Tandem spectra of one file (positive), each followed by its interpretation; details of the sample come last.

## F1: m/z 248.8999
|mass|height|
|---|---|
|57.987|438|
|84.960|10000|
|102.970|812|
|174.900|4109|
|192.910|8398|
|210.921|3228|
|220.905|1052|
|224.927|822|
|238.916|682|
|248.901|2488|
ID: Reads as inorganic or metal-containing ion. RT = 0.1 min

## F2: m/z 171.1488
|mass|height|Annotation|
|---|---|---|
|72.045|5264|C3H6NO+|
|83.085|1555|C6H11+|
|89.071|8989|C3H9N2O+|
|89.940|685||
|107.950|680||
|130.966|3142||
|147.969|418||
|148.977|6089||
|171.149|10000|C9H19N2O+ (precursor)|
ID: [M+H]+ of C9H18N2O; best candidate, uncertain: 3-Cyclohexyl-1,1-dimethylurea, CN(C)C(=O)NC1CCCCC1. RT = 0.1 min.
Structure candidates for C9H18N2O [M+H]+, most likely first: 3-Cyclohexyl-1,1-dimethylurea, CN(C)C(=O)NC1CCCCC1, p=0.59 | other, p=0.41

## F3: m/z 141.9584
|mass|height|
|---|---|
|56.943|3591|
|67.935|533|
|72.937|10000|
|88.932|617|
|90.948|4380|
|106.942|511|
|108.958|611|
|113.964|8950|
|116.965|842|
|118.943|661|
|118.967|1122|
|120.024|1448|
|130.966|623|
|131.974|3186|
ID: Reads as inorganic or metal-containing ion. RT = 0.1 min

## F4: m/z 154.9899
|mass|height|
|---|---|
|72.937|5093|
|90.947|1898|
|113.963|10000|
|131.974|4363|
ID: Reads as inorganic or metal-containing ion. RT = 0.1 min

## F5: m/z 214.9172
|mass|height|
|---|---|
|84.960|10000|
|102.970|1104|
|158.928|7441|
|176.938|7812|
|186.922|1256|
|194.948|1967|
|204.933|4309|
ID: Reads as inorganic or metal-containing ion. RT = 0.1 min

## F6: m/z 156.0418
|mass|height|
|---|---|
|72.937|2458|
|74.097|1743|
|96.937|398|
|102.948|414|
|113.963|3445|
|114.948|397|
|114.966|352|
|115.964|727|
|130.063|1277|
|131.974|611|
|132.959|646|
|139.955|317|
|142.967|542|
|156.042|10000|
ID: Reads as inorganic or metal-containing ion. A better scan would help confirm this. RT = 0.1 min

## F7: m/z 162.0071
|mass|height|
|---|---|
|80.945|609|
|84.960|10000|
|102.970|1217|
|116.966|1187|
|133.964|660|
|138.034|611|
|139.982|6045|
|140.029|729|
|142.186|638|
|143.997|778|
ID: Reads as inorganic or metal-containing ion. RT = 0.2 min

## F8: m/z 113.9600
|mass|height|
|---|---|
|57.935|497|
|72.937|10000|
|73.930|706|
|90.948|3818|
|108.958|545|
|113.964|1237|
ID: Reads as inorganic or metal-containing ion. RT = 0.2 min

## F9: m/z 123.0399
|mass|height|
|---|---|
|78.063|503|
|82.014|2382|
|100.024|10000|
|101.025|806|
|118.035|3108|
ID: Reads as magnesium adduct ion (MgC4H7N2O+). RT = 0.2 min

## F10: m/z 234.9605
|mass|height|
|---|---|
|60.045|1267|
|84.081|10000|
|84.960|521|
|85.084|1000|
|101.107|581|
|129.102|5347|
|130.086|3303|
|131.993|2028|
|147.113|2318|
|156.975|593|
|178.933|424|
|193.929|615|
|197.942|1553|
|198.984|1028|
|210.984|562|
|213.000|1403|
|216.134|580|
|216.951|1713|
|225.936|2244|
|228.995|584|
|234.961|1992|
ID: Reads as inorganic or metal-containing ion. A better scan would help confirm this. RT = 0.2 min

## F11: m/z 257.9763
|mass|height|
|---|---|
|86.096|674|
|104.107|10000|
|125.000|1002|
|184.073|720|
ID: Reads as inorganic or metal-containing ion. A better scan would help confirm this. RT = 0.2 min

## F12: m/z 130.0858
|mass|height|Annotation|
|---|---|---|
|84.044|2393|C4H6NO+|
|84.081|10000|C5H10N+|
|85.084|427||
|112.112|2294||
|130.086|3816|C6H12NO2+ (precursor)|
ID: [M+H]+ of C6H11NO2; best candidate, uncertain: Pipecolic acid, O=C(O)C1CCCCN1. RT = 0.2 min.
Structure candidates for C6H11NO2 [M+H]+, most likely first: Pipecolic acid, O=C(O)C1CCCCN1, p=0.68 | other, p=0.32

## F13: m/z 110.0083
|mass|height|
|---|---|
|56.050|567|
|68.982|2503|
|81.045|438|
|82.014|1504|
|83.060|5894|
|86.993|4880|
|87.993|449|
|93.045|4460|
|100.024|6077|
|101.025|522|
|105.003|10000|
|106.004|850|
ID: Reads as magnesium adduct ion (MgC3H4NO2+). RT = 0.2 min

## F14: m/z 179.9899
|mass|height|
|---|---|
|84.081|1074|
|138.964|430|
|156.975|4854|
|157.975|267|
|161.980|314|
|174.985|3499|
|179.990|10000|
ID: Reads as inorganic or metal-containing ion. RT = 0.2 min

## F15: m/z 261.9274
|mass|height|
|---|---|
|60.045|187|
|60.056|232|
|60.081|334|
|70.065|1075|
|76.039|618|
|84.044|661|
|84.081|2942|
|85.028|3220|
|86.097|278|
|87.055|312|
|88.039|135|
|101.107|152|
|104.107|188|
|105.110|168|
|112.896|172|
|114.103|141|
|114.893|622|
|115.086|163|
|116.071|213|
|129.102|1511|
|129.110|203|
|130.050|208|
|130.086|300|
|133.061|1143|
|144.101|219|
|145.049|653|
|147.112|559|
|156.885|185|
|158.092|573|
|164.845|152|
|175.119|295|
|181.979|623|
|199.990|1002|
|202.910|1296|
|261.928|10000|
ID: Reads as inorganic or metal-containing ion. A better scan would help confirm this. RT = 0.2 min

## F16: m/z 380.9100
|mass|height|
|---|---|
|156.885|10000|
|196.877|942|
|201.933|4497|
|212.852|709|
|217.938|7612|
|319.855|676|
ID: Reads as inorganic or metal-containing ion. RT = 0.2 min

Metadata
Organism or sample type: Mus musculus
Acquired on: Q Exactive
Study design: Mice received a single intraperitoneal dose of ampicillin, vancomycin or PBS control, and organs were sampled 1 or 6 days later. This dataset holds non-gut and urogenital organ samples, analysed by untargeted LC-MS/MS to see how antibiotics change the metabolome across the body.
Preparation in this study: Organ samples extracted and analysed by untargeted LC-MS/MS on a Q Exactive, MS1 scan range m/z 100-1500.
Sex: female
Material: blood
Title: ABX 3D Mouse Plates 22-28
MassIVE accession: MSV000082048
